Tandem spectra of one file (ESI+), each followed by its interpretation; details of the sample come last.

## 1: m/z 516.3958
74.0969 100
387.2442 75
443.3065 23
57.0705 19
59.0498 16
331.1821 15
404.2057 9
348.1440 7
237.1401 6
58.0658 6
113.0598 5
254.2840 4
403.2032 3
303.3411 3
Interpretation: Fragments with one fitting formula: 74.0969 C4H12N+. Candidate ion formulas, none certain: C32H55NO2P+ (score 0.15, explains 54%). Observed at 6.3 min.

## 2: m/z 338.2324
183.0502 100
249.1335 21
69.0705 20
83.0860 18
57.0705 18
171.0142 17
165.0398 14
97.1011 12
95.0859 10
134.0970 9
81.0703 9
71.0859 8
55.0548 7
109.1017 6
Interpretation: Fragments with one fitting formula: 134.0970 C9H12N+, 109.1017 C8H13+, 97.1011 C7H13+, 95.0859 C7H11+, 83.0860 C6H11+, 81.0703 C6H9+, 71.0859 C5H11+. Observed at 6.3 min.

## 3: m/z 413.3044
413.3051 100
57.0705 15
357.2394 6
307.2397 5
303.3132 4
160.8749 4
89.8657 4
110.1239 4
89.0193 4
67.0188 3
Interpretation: Ion formula probably C27H41O3+. Observed at 6.3 min.

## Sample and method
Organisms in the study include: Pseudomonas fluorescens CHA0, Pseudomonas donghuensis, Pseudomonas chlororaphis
Acquired on: Q Exactive HF
Preparation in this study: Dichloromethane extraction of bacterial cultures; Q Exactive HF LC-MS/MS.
Extract: dichloromethane
Title: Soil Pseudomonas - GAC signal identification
